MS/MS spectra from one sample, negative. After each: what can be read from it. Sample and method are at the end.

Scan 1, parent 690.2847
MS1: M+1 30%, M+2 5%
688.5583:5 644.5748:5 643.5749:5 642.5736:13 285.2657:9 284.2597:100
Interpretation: Not annotated. RT = 678 s

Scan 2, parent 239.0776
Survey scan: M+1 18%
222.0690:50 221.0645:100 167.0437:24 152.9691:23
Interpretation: Composition C8H15O8-; not identified further. A better scan would help confirm this. RT = 818 s

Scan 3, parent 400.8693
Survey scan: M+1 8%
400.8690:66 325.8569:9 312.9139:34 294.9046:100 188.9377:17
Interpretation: Reads as inorganic or metal-containing ion. (p = 0.80). RT = 727 s

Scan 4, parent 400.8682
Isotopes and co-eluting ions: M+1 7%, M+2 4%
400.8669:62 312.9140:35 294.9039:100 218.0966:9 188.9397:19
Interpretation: Reads as inorganic or metal-containing ion. (p = 0.80). RT = 724 s

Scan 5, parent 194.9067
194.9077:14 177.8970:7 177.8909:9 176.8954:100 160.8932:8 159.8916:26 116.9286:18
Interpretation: Reads as inorganic or metal-containing ion. (p = 0.80). RT = 714 s

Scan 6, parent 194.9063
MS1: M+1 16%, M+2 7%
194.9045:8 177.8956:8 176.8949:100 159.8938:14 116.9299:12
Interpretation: Reads as inorganic or metal-containing ion. (p = 0.80). RT = 721 s

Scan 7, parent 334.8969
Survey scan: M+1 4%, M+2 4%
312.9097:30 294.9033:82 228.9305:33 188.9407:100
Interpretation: Reads as inorganic or metal-containing ion. (p = 0.80). RT = 724 s

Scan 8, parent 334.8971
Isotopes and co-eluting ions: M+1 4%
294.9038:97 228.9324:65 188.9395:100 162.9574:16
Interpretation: Reads as inorganic or metal-containing ion. (p = 0.80). RT = 725 s

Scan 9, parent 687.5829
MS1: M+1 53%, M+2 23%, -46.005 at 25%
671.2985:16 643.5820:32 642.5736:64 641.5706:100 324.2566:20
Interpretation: Reads as inorganic or metal-containing ion. (p = 0.80). RT = 653 s

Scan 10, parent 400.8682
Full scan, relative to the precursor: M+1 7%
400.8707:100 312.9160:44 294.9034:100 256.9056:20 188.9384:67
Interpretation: Reads as inorganic or metal-containing ion. (p = 0.80). RT = 722 s

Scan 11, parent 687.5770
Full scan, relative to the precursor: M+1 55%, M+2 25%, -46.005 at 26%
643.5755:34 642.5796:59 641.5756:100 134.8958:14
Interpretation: Reads as inorganic or metal-containing ion. (p = 0.80). RT = 651 s

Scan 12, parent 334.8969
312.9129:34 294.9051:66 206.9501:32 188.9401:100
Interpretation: Reads as inorganic or metal-containing ion. (p = 0.80). RT = 717 s

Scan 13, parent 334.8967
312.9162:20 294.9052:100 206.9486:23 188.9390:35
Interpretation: Reads as inorganic or metal-containing ion. (p = 0.80). RT = 720 s

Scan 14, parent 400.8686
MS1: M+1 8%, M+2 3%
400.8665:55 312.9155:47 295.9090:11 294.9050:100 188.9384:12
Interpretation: Reads as inorganic or metal-containing ion. (p = 0.80). RT = 721 s

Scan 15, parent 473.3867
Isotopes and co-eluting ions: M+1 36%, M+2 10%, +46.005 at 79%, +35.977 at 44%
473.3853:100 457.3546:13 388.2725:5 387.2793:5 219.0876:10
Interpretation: Tentative composition C27H53O6-. This ion alone may not settle the call. (p = 0.63). RT = 649 s.
Peak formulas, by exact mass: 219.0876: C9H15O6- | 457.3546: C26H49O6- (CH4 lost) | 473.3853: C27H53O6- precursor

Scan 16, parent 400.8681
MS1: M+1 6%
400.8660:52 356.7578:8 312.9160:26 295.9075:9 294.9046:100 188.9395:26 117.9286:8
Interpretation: Reads as inorganic or metal-containing ion. (p = 0.80). RT = 726 s

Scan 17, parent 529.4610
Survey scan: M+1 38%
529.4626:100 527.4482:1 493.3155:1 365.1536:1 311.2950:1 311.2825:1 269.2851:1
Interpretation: Tentative composition C35H61O3-. A better scan would help confirm this. RT = 654 s

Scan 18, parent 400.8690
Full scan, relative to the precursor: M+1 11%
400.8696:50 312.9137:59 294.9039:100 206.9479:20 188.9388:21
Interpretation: Reads as inorganic or metal-containing ion. (p = 0.80). RT = 718 s

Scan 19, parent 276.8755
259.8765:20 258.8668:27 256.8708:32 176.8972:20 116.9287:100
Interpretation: Reads as inorganic or metal-containing ion. (p = 0.80). RT = 698 s

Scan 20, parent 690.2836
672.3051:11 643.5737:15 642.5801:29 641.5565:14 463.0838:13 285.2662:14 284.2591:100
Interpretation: Unassigned. The spectrum may be mixed. RT = 671 s

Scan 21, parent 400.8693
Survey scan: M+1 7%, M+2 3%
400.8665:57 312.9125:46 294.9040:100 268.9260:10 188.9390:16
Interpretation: Reads as inorganic or metal-containing ion. (p = 0.80). RT = 725 s

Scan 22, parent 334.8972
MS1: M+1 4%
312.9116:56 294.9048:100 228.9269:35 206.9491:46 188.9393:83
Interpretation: Reads as inorganic or metal-containing ion. (p = 0.80). RT = 721 s

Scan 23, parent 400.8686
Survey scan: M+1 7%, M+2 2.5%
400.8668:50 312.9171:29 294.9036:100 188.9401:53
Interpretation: Reads as inorganic or metal-containing ion. (p = 0.80). RT = 728 s

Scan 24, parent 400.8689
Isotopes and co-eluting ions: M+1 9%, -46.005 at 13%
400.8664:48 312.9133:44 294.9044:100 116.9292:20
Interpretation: Reads as inorganic or metal-containing ion. (p = 0.80). RT = 716 s

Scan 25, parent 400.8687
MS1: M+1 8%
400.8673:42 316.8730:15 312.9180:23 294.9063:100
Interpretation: Reads as inorganic or metal-containing ion. A better scan would help confirm this. (p = 0.78). RT = 717 s

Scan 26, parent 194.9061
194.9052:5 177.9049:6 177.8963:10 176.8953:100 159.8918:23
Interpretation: Reads as inorganic or metal-containing ion. (p = 0.80). RT = 716 s

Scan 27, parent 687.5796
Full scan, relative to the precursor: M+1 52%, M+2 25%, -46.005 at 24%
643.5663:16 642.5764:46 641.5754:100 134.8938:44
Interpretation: Reads as inorganic or metal-containing ion. (p = 0.80). RT = 649 s

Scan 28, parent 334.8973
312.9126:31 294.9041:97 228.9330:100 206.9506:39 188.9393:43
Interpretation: Reads as inorganic or metal-containing ion. (p = 0.80). RT = 716 s

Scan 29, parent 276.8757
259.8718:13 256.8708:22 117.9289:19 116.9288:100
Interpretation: Reads as inorganic or metal-containing ion. (p = 0.80). RT = 700 s

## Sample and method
MS platform: Bruker timsTOF
This injection: run type: blank
Study: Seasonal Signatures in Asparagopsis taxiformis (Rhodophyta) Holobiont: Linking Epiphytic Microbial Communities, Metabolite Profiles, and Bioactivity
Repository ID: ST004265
